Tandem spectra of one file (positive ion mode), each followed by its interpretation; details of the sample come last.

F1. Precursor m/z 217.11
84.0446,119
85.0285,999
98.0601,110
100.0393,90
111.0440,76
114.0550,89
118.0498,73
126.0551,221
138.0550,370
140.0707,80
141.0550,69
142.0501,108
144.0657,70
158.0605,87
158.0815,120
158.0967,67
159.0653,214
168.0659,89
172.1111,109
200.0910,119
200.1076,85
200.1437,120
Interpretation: Low-mass fragments fit 158.0967 C11H12N+, 84.0446 C4H6NO+. It comes off at 0.7 min.

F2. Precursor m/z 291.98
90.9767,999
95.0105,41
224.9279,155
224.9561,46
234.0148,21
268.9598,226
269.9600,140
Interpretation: Reads as inorganic or metal-containing ion. It comes off at 0.6 min.

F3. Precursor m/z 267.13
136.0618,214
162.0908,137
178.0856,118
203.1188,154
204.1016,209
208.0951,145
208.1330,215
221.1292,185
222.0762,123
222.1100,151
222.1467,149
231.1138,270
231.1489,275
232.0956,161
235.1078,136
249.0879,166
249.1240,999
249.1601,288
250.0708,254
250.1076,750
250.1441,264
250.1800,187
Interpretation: No annotation. It comes off at 0.7 min.

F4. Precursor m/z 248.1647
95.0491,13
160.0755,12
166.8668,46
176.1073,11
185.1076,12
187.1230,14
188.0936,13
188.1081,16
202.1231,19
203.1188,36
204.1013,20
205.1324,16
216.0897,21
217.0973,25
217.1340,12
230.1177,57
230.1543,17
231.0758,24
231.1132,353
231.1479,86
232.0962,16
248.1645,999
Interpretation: Probably not a sample metabolite as such: calcium adduct ion, CaC9H26N3O2+. It comes off at 0.7 min.

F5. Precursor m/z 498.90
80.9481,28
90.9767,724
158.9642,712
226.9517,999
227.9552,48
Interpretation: Probably not a sample metabolite as such: salt cluster ion, C7H3O10F6Na6+. It comes off at 0.6 min.

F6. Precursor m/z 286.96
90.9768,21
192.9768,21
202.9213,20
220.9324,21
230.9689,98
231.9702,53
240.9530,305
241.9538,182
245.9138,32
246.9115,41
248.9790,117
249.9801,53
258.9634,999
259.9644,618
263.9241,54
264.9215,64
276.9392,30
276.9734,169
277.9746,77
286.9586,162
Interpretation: Reads as inorganic or metal-containing ion. It comes off at 0.6 min.

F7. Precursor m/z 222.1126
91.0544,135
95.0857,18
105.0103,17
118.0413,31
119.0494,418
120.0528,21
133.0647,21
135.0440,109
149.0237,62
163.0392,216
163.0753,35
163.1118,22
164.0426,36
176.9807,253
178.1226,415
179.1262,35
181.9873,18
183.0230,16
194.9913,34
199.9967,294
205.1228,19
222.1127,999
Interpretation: Low-mass fragments fit 91.0544 C7H7+. It comes off at 0.5 min.

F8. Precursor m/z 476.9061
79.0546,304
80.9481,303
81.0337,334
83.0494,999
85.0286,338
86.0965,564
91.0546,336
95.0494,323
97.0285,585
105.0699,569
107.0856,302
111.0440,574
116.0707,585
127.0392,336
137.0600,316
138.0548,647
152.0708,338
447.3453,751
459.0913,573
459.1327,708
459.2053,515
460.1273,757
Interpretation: Reads as inorganic or metal-containing ion. A better scan would help confirm this. It comes off at 0.6 min.

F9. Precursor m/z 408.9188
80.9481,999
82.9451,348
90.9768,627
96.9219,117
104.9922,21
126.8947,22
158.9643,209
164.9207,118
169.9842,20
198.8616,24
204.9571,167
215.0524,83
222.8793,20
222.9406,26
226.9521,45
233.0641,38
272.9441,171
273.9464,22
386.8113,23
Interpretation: Reads as inorganic or metal-containing ion. It comes off at 0.6 min.

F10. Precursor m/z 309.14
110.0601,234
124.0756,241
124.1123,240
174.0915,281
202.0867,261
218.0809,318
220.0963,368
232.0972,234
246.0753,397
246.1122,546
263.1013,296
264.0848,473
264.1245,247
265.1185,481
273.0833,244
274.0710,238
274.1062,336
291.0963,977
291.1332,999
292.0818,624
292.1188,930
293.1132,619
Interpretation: Probably not a sample metabolite as such: calcium adduct ion, CaC12H29O4S+. It comes off at 0.7 min.

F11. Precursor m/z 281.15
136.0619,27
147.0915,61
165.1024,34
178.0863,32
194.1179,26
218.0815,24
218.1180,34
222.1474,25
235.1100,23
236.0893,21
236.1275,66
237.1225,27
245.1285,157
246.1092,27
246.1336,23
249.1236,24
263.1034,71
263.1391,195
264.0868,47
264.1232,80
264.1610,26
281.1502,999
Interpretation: Low-mass fragments fit 147.0915 C9H11N2+. It comes off at 0.7 min.

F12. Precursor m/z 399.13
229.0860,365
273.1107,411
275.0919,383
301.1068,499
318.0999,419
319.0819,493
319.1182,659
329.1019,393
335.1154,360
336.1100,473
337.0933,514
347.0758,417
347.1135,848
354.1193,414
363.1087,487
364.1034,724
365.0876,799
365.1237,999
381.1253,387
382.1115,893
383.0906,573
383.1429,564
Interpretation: Reads as metal adduct ion. It comes off at 0.7 min.

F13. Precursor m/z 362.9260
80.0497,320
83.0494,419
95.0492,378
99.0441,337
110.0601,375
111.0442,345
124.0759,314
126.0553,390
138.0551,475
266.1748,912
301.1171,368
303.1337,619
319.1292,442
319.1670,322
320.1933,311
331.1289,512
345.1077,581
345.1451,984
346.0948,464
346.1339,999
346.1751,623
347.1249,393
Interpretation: Reads as inorganic or metal-containing ion. A better scan would help confirm this. It comes off at 0.6 min.

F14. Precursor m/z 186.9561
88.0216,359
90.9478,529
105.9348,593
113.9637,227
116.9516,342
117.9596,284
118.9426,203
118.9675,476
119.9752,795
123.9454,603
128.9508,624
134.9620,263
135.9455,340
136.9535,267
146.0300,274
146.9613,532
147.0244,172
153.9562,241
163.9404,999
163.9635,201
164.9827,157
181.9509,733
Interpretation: Reads as inorganic or metal-containing ion. It comes off at 0.5 min.

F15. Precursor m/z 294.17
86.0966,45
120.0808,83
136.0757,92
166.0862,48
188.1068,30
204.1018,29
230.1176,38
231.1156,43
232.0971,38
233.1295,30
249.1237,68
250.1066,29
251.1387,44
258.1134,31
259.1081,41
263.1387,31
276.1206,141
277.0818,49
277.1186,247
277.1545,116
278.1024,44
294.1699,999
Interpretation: Low-mass fragments fit 120.0808 C8H10N+, 86.0966 C5H12N+. It comes off at 0.7 min.

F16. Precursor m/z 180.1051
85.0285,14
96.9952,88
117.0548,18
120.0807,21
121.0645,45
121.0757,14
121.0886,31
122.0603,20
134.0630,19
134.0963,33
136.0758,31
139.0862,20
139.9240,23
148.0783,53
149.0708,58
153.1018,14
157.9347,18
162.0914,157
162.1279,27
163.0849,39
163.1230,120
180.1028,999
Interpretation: Unassigned. It comes off at 0.6 min.

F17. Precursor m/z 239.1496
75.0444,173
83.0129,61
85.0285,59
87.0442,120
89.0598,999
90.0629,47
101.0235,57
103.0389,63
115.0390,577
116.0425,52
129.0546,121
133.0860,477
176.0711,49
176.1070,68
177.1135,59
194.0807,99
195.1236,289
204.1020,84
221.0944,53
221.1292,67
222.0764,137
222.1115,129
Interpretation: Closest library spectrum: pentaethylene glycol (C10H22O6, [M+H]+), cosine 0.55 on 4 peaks; too weak to name it. Low-mass fragments fit 89.0598 C4H9O2+, 75.0444 C3H7O2+. It comes off at 0.7 min.

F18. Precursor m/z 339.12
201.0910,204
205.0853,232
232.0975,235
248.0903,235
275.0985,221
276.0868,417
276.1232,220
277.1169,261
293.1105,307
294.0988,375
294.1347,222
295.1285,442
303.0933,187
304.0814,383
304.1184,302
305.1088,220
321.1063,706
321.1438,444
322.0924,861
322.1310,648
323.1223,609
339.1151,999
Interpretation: No confident match or formula. It comes off at 0.7 min.

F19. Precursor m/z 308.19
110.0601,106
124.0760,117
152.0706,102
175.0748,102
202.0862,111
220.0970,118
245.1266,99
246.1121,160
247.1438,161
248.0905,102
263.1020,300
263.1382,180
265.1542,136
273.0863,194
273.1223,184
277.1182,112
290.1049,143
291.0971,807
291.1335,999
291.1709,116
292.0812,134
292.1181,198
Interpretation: Unknown. It comes off at 0.7 min.

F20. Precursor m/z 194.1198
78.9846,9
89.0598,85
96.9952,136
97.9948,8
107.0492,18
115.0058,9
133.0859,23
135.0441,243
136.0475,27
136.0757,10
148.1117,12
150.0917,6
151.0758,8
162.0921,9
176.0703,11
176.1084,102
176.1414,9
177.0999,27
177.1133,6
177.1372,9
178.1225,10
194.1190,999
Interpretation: Low-mass fragments fit 89.0598 C4H9O2+. It comes off at 0.6 min.

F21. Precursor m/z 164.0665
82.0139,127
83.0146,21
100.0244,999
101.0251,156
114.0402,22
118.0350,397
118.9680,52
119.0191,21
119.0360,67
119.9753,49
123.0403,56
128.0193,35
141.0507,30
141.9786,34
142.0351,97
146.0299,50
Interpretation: Probably not a sample metabolite as such: magnesium adduct ion, MgC6H10N3O+. It comes off at 0.6 min.

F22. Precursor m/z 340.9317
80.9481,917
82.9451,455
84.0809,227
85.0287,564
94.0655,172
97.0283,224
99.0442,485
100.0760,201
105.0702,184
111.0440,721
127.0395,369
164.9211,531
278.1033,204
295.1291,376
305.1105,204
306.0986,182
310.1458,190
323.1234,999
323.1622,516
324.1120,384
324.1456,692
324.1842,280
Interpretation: Low-mass fragments fit 127.0395 C6H7O3+, 105.0702 C8H9+, 100.0760 C5H10NO+, 99.0442 C5H7O2+, 94.0655 C6H8N+, 85.0287 C4H5O2+, 84.0809 C5H10N+. It comes off at 0.6 min.

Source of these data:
Source given for the study: environmental samples
MS platform: Q Exactive
Preparation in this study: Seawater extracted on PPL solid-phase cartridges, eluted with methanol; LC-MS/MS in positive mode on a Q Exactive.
Material: seawater dissolved organic matter
Method: positive mode
Extract: PPL solid-phase extraction
Data set: Marine DOM Hawaii K-Bay Survey
Tags: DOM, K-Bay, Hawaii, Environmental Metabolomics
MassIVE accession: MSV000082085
